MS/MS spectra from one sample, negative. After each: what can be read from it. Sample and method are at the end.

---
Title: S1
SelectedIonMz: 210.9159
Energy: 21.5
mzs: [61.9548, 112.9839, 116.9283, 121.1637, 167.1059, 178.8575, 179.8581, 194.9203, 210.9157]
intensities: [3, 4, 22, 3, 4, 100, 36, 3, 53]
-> Likely inorganic or metal-containing ion. The spectrum may be mixed. Retention 25.4 min.

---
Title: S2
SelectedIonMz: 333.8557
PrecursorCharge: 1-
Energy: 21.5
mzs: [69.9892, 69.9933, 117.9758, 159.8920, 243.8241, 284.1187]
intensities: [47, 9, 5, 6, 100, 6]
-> Likely inorganic or metal-containing ion. A better scan would help confirm this. Retention 25.4 min.

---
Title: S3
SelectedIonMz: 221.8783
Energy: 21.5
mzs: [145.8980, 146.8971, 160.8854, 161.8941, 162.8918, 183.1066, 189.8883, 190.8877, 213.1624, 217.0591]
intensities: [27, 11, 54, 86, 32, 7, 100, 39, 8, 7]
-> Likely inorganic or metal-containing ion. Retention 25.4 min.

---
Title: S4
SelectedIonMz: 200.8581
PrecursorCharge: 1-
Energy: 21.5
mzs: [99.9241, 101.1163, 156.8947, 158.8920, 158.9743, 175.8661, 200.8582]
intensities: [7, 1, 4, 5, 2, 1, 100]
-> Likely inorganic or metal-containing ion. Retention 25.4 min.

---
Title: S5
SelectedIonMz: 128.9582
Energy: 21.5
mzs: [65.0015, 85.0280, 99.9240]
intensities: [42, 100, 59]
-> Likely inorganic or metal-containing ion. A better scan would help confirm this. The spectrum may be mixed. Retention 25.4 min.

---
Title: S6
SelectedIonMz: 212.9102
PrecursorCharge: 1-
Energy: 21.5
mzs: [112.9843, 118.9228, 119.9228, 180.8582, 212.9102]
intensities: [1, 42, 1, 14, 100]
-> Likely inorganic or metal-containing ion. Retention 25.4 min.

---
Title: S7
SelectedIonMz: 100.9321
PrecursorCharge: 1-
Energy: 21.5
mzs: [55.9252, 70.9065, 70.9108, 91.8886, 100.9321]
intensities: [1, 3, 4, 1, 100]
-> Likely inorganic or metal-containing ion. Retention 25.4 min.

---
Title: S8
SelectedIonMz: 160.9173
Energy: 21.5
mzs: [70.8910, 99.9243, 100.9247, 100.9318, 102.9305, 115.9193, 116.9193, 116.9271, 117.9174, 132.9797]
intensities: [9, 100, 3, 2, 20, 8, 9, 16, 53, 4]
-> Likely inorganic or metal-containing ion. The spectrum may be mixed. Retention 25.4 min.

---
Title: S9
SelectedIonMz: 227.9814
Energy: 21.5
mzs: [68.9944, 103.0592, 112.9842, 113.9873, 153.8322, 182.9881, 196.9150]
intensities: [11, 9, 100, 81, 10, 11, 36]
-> Likely inorganic or metal-containing ion. Retention 25.4 min.

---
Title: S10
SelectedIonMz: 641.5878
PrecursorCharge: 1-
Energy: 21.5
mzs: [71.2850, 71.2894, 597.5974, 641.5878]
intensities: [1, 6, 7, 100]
annotation: [null, null, "C42H77O- loss of CO2", "C43H77O3- (precursor)"]
-> Tentative composition C43H77O3-. A better scan would help confirm this. Retention 25.4 min.

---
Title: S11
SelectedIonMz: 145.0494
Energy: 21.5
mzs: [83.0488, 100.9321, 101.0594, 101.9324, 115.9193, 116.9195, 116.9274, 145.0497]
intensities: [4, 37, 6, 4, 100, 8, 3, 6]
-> Likely inorganic or metal-containing ion. The spectrum may be mixed. Retention 25.4 min.

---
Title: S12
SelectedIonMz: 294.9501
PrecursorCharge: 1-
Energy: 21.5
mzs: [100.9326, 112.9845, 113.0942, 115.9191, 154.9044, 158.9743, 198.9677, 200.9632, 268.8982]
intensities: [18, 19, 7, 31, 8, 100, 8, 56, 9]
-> Likely inorganic or metal-containing ion. Retention 25.4 min.

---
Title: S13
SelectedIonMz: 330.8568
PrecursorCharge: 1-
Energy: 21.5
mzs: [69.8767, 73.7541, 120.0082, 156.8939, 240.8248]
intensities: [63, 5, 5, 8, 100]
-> Likely inorganic or metal-containing ion. A better scan would help confirm this. Retention 25.4 min.

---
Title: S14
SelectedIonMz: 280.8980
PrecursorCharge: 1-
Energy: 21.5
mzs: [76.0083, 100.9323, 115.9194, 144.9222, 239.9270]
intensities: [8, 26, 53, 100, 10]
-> Likely inorganic or metal-containing ion. Retention 25.4 min.

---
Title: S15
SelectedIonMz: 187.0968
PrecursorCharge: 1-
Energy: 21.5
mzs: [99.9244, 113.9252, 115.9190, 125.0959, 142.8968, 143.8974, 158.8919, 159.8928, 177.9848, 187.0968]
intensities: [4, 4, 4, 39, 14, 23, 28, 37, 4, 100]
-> Likely inorganic or metal-containing ion. A better scan would help confirm this. Retention 25.4 min.

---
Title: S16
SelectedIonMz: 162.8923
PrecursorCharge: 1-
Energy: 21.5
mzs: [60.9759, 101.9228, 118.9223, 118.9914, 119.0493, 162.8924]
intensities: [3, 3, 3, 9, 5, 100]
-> Likely inorganic or metal-containing ion. A better scan would help confirm this. Retention 25.4 min.

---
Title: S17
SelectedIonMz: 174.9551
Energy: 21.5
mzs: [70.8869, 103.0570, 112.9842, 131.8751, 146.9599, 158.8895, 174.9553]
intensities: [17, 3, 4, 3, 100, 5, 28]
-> Likely inorganic or metal-containing ion. A better scan would help confirm this. Retention 25.4 min.

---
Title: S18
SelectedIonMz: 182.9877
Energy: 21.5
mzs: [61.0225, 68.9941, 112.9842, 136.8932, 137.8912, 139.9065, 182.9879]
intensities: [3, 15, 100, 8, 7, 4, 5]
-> Likely inorganic or metal-containing ion. Retention 25.4 min.

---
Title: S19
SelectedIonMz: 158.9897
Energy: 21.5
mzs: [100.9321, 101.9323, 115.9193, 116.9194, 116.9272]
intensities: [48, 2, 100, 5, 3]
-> Likely inorganic or metal-containing ion. The spectrum may be mixed. Retention 25.5 min.

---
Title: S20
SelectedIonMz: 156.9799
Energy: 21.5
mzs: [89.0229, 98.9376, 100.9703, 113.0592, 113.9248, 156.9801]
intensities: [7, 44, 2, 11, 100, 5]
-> Likely inorganic or metal-containing ion. Retention 25.5 min.

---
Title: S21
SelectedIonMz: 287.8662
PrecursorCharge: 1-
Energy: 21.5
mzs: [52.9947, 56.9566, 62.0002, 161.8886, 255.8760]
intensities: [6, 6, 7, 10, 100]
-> Likely inorganic or metal-containing ion. Retention 25.5 min.

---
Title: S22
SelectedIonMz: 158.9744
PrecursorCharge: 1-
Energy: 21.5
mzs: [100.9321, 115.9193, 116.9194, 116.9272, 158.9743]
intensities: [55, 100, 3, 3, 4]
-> Likely inorganic or metal-containing ion. Retention 25.5 min.

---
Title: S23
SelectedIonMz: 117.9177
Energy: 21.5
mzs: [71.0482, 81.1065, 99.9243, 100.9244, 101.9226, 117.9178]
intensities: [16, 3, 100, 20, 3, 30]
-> Likely inorganic or metal-containing ion. A better scan would help confirm this. The spectrum may be mixed. Retention 25.5 min.

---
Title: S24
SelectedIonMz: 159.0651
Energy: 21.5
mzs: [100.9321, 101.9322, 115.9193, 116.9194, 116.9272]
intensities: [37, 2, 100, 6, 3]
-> Likely inorganic or metal-containing ion. The spectrum may be mixed. Retention 25.5 min.

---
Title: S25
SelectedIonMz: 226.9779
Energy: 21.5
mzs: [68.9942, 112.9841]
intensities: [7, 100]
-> Likely inorganic or metal-containing ion. A better scan would help confirm this. Retention 25.5 min.

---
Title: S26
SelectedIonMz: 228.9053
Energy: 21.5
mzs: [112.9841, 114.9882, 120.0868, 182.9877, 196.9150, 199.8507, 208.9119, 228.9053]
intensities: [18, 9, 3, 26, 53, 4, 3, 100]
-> Likely inorganic or metal-containing ion. Retention 25.5 min.

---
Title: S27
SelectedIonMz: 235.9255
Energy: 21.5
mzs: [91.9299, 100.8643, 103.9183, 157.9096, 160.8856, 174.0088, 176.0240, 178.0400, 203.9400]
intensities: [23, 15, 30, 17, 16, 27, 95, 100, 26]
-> Likely inorganic or metal-containing ion. A better scan would help confirm this. Retention 25.5 min.

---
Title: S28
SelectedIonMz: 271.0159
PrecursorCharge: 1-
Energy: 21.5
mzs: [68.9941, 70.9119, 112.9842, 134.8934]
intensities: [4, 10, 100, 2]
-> Likely inorganic or metal-containing ion. Retention 25.5 min.

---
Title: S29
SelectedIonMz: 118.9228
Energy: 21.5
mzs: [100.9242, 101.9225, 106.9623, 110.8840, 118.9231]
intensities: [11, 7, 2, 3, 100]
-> Likely inorganic or metal-containing ion. The spectrum may be mixed. Retention 25.5 min.

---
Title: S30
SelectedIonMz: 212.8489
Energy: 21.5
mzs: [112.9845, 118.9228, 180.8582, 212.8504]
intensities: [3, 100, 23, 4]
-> Likely inorganic or metal-containing ion. The spectrum may be mixed. Retention 25.5 min.

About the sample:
Organism: Solanum lycopersicum
Acquired on: Thermo Q Exactive Plus Orbitrap
Treatment: hypoxia (48 h waterlogging)
Extract: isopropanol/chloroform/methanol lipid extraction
Material: roots
Strain: Moneymaker
Method: C30 reversed phase, negative mode
Sample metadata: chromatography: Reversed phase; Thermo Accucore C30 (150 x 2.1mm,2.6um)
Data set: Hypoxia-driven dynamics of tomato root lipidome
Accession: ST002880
